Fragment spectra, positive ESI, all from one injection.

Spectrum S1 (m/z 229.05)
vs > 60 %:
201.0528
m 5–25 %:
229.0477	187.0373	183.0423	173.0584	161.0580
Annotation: No formula scored well. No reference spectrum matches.

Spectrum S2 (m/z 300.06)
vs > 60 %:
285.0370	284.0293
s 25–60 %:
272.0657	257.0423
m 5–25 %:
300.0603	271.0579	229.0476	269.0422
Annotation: No formula scored well. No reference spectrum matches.

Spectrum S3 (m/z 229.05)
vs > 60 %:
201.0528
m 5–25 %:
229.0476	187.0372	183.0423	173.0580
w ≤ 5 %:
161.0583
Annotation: No formula scored well. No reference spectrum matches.

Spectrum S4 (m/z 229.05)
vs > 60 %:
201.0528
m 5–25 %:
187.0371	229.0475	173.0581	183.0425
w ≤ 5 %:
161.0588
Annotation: No formula scored well. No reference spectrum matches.

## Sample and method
MS platform: LTQ Orbitrap
This injection: extract: 75% methanol with 0.1% formic acid; run type: standard; material: polyphenol standard compound
Project: MSn study of polyphenol standards
Keywords: Reference compounds, Standards, Polyphenols, Flavonoids, MSn fragmentation, Spectral trees
Accession: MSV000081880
